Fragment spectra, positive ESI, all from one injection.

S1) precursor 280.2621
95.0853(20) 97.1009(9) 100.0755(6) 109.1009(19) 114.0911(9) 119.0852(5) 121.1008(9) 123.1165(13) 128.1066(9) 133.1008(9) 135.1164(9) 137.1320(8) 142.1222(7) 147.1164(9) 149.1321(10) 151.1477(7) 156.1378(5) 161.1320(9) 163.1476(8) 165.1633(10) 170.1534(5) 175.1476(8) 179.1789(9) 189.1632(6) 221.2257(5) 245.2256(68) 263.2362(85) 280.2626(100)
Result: A weak lead: FA 18:2 amide, C18H33NO, [M+H]+. tR 16.2 min.
Peak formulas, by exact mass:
  95.0853 = C7H11+
  97.1009 = C7H13+
  100.0755 = C5H10NO+
  109.1009 = C8H13+
  114.0911 = C6H12NO+
  119.0852 = C9H11+
  121.1008 = C9H13+
  123.1165 = C9H15+
  128.1066 = C7H14NO+
  133.1008 = C10H13+
  135.1164 = C10H15+
  137.1320 = C10H17+
  142.1222 = C8H16NO+
  147.1164 = C11H15+
  149.1321 = C11H17+
  151.1477 = C11H19+
  156.1378 = C9H18NO+
  163.1476 = C12H19+
  165.1633 = C12H21+
  170.1534 = C10H20NO+
  179.1789 = C13H23+
  221.2257 = C16H29+ (loss of C2H5NO)
  245.2256 = C18H29+ (loss of H2O + NH3)
  263.2362 = C18H31O+ (loss of NH3)
  280.2626 = precursor

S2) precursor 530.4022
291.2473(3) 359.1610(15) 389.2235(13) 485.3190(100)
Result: Best ion formula, uncertain: C29H56NO7+. A better scan would help confirm this. Some main peaks are unassigned, so the spectrum may be mixed. tR 16.2 min.

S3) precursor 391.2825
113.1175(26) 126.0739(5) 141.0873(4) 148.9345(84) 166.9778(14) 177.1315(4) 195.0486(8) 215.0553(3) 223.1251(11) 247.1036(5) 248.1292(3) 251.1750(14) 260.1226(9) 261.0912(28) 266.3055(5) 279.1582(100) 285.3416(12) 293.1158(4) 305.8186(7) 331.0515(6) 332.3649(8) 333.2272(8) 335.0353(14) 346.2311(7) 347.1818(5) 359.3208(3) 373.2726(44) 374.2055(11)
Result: Likely formula C24H38O4 ([M+H]+, ion C24H39O4+). Some main peaks are unassigned, so the spectrum may be mixed. tR 16.5 min.

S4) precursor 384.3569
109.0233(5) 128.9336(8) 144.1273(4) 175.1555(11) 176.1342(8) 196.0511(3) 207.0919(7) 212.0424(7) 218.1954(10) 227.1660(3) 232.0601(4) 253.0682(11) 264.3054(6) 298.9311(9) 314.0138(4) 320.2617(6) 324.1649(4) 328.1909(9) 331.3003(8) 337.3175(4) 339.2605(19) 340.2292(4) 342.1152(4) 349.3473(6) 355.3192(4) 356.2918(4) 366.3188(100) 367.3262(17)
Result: Best ion formula, uncertain: C22H46N3O2+. A better scan would help confirm this. Some main peaks are unassigned, so the spectrum may be mixed. tR 16.6 min.

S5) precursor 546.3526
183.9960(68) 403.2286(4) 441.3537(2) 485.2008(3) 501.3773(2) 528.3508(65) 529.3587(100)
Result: The ion is C28H53NO7P+. A better scan would help confirm this. Some main peaks are unassigned, so the spectrum may be mixed. tR 16.6 min.

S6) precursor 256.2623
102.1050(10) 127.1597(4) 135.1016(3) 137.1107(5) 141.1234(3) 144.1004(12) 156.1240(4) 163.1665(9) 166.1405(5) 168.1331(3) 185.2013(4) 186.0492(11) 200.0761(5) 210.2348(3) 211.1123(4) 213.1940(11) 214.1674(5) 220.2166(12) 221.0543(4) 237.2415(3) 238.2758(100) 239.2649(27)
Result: Best ion formula, uncertain: C16H34NO+. A better scan would help confirm this. Some main peaks are unassigned, so the spectrum may be mixed. tR 16.7 min.

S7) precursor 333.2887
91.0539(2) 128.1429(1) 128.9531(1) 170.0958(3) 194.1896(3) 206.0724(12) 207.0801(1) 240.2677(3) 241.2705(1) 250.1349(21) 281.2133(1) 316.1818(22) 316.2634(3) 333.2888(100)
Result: Neutral losses: NH3 to 316.2634. Small ions: 128.1429 C8H18N+, 91.0539 C7H7+. tR 16.8 min.

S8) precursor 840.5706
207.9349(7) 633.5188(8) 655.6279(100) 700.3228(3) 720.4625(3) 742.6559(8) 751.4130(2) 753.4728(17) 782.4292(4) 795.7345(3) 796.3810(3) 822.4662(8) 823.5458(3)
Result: Best ion formula, uncertain: C46H83NO10P+. A better scan would help confirm this. tR 16.8 min.

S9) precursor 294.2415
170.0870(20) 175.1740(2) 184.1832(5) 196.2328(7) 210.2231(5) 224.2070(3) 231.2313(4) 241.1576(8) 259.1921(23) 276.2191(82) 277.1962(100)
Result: The ion is C18H32NO2+. A better scan would help confirm this. Some main peaks are unassigned, so the spectrum may be mixed. tR 16.8 min.

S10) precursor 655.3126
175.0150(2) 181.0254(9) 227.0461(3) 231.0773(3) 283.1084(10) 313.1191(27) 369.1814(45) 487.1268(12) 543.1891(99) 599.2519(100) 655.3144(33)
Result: Neutral losses: C4H8 to 599.2519. Candidate ion formulas, none certain: C40H44N2NaO5+ (score 0.20, explains 100%). tR 16.9 min.

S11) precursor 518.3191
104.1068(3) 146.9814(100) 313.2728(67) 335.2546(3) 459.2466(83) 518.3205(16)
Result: A weak lead: LPC 16:0, C24H50NO7P, [M+Na]+. tR 16.9 min.
Peak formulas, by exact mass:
  146.9814 = C2H5NaO4P+
  313.2728 = C19H37O3+
  459.2466 = C21H41NaO7P+ (loss of C3H9N)
  518.3205 = precursor

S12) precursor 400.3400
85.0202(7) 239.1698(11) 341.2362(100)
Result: Best ion formula, uncertain: C23H46NO4+. A better scan would help confirm this. Some main peaks are unassigned, so the spectrum may be mixed. tR 17.0 min.

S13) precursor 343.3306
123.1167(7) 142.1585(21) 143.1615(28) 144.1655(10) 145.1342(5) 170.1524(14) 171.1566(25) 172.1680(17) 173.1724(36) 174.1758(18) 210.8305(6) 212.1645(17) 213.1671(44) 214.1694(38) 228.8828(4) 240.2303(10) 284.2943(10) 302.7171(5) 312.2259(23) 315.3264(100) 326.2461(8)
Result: Small ions: 142.1585 C9H20N+, 123.1167 C9H15+. tR 17.1 min.

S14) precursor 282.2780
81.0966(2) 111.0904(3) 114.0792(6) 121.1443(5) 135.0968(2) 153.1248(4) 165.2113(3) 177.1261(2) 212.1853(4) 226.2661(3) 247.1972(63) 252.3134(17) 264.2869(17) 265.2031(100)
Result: Best ion formula, uncertain: C18H36NO+. Some main peaks are unassigned, so the spectrum may be mixed. tR 17.2 min.

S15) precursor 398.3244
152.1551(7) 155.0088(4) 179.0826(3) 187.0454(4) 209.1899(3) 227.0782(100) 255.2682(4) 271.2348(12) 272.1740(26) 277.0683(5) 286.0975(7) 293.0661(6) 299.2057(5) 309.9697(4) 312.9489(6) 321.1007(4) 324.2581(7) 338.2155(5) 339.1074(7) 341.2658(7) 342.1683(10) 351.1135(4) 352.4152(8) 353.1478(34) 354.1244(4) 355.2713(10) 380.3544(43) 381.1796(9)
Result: Best ion formula, uncertain: C23H44NO4+. A better scan would help confirm this. Some main peaks are unassigned, so the spectrum may be mixed. tR 17.3 min.

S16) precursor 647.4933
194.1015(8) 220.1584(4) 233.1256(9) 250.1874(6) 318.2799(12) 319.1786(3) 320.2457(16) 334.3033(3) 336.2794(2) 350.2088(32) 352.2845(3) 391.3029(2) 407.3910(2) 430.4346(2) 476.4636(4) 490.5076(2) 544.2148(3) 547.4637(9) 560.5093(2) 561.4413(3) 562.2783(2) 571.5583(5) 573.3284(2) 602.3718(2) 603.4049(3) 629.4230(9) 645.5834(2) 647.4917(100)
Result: Likely formula C36H68N2O6 ([M+Na]+, ion C36H68N2NaO6+). A better scan would help confirm this. tR 17.3 min.
Peak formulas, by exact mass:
  194.1015 = C7H16NO5+
  233.1256 = C11H18N2NaO2+
  352.2845 = C21H38NO3+
  391.3029 = C21H43O6+
  647.4917 = precursor

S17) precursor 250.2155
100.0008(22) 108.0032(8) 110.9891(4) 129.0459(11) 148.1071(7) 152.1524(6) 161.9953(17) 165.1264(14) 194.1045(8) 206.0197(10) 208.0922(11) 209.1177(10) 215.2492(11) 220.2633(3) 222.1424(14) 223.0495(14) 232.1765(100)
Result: Best ion formula, uncertain: C16H28NO+. A better scan would help confirm this. Some main peaks are unassigned, so the spectrum may be mixed. tR 17.4 min.

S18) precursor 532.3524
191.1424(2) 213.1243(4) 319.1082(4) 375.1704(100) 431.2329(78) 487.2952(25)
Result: Neutral losses: C2H7N to 487.2952. Candidate ion formulas, none certain: C31H51NO4P+ (score 0.37, explains 97%). tR 17.5 min.

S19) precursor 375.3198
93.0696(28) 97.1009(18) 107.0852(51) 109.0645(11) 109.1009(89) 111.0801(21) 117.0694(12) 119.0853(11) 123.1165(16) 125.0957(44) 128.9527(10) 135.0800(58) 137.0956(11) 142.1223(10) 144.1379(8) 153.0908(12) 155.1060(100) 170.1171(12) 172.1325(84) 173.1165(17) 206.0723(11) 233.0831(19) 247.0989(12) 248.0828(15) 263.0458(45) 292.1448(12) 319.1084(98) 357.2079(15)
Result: Small ions: 170.1171 C9H16NO2+, 155.1060 C9H15O2+, 153.0908 C9H13O2+, 144.1379 C8H18NO+, 142.1223 C8H16NO+, 137.0956 C9H13O+, 135.0800 C9H11O+, 125.0957 C8H13O+, 123.1165 C9H15+, 119.0853 C9H11+, 117.0694 C9H9+, 111.0801 C7H11O+, 109.1009 C8H13+, 109.0645 C7H9O+, 107.0852 C8H11+, 97.1009 C7H13+, 93.0696 C7H9+. tR 17.5 min.

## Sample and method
Organism: Mus musculus
MS platform: LTQ Orbitrap Velos
Treatment: mock (PBS)
Time: 4 days
Material: brain cortex
Extract: MPLEx chloroform/methanol, lipid phase
Method: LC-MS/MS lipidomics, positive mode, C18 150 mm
Strain: C57BL/6J
Data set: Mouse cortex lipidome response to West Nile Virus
